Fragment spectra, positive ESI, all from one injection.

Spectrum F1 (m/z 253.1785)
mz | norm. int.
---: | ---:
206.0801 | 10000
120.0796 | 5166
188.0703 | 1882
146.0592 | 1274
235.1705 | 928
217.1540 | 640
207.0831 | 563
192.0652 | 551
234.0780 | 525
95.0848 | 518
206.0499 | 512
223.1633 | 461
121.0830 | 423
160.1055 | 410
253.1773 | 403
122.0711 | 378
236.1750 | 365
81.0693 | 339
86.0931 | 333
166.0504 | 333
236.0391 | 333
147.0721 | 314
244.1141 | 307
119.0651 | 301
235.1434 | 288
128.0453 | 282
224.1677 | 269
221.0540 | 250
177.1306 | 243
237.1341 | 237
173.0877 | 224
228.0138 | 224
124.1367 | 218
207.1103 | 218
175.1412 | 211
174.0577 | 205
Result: Small ions: 95.0848 C7H11+. tR 138 s.

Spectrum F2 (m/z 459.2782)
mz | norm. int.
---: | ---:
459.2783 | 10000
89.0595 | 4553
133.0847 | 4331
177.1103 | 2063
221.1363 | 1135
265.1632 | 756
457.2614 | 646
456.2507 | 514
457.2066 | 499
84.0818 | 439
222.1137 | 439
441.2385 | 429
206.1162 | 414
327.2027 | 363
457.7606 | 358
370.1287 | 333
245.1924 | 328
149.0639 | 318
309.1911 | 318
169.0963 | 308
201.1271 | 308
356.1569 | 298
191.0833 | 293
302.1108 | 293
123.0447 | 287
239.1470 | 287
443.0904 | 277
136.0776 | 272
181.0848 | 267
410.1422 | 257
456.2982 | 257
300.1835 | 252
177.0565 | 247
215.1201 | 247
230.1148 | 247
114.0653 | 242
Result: [M+H]+ of C20H42O11, probably decaethylene glycol, OCCOCCOCCOCCOCCOCCOCCOCCOCCOCCO. Likely class: Organooxygen compounds. Estimated probability 0.82. tR 144 s.
Candidates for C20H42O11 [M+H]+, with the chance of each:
  0.82 decaethylene glycol, OCCOCCOCCOCCOCCOCCOCCOCCOCCOCCO
  0.18 other
Fragment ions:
  89.0595 = C4H9O2+ (piece *CCOCCO)
  133.0847 = C6H13O3+ (piece *CCOCCOCCO)
  177.1103 = C8H17O4+ (piece *CCOCCOCCOCCO)
  181.0848 = C10H13O3+
  201.1271 = C14H17O+
  221.1363 = C10H21O5+ (piece *CCOCCOCCOCCOCCO)
  239.1470 = C10H23O6+ (piece *OCCOCCOCCOCCOCCO)
  265.1632 = C12H25O6+ (piece *CCOCCOCCOCCOCCOCCO)
  459.2783 = C20H43O11+ precursor

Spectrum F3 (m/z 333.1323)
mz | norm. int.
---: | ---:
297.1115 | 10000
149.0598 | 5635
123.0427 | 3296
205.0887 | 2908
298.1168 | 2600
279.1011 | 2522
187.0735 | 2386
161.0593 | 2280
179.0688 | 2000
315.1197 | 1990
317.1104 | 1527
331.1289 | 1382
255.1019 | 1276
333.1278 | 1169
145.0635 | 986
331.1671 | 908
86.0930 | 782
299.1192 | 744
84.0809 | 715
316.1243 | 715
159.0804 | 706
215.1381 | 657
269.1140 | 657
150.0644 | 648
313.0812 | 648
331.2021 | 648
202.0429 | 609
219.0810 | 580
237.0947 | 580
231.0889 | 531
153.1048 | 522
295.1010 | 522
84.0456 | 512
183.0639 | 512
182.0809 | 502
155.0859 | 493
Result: Precursor loses 2 H2O to 297.1115, 3 H2O to 279.1011, C6H10O4 to 187.0735. Small ions: 84.0809 C5H10N+. Formula candidates: C10H27N2O6P2+, score 0.12. tR 137 s.

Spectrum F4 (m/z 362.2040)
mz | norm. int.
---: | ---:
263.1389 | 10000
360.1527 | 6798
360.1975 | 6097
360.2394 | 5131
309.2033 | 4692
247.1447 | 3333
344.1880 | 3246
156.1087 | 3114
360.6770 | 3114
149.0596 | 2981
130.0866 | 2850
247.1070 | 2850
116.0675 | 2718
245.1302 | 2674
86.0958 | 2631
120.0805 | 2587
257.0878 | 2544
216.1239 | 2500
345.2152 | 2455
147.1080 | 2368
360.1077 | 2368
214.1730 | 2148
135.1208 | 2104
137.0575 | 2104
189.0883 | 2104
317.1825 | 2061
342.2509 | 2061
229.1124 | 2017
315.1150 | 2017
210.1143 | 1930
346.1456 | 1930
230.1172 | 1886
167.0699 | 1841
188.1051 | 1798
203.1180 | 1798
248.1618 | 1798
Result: Precursor loses CH3NO to 317.1825. Small ions: 167.0699 C9H11O3+, 120.0805 C8H10N+, 86.0958 C5H12N+. Possible markers: 120.0805 (phenylalanine immonium), 86.0958 (leucine or isoleucine immonium). tR 143 s.

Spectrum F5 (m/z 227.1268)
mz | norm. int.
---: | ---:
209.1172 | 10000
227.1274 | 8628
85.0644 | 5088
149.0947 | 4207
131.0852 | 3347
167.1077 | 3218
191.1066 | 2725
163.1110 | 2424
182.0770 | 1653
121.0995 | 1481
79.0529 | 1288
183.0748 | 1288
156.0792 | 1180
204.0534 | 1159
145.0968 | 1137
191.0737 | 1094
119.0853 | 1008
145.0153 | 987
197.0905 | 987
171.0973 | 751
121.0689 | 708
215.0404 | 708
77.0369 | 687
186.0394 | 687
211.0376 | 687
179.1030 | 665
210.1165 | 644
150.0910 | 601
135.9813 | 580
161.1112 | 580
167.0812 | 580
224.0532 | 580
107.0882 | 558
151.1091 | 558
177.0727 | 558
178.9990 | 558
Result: The ion is C12H19O4+. A better scan would help confirm this. tR 137 s.

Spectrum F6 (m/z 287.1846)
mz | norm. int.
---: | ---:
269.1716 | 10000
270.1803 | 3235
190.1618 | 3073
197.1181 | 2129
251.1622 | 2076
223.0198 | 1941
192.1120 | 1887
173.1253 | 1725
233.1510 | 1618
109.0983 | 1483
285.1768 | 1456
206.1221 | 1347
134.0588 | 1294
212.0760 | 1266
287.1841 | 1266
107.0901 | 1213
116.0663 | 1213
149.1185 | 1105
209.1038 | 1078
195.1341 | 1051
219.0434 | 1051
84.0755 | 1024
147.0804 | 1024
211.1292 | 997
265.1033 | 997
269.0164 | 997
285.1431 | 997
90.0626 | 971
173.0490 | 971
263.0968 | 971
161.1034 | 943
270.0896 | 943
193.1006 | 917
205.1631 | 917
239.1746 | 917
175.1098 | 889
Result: Best ion formula, uncertain: C15H27O5+. This ion alone may not settle the call. tR 143 s.

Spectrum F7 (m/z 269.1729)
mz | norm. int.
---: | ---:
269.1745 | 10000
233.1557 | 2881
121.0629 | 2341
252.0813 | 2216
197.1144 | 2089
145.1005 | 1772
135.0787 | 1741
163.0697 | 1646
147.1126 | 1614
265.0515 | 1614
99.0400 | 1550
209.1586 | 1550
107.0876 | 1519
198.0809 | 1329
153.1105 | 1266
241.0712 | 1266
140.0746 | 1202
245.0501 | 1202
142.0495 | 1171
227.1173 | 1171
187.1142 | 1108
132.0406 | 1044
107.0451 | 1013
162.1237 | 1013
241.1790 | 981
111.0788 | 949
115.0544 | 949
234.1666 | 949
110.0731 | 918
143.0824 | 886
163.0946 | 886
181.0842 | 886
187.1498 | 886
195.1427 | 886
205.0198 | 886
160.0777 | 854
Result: Best ion formula, uncertain: C15H25O4+. A better scan would help confirm this. Much of the strong signal is not assigned to this ion. tR 143 s.

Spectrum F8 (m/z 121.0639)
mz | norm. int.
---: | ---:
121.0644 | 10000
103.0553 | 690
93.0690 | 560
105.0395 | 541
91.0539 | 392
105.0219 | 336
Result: The ion is C8H9O+. A better scan would help confirm this. tR 141 s.

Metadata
Sample origin: Mus musculus
MS platform: maXis
Preparation in this study: Tissue and biofluid extracts analysed by LC-MS/MS on a Bruker maXis qTOF; dilution series and pooled mixes included as quality controls.
Material: feces
Treatment: saline, Streptococcus
Project: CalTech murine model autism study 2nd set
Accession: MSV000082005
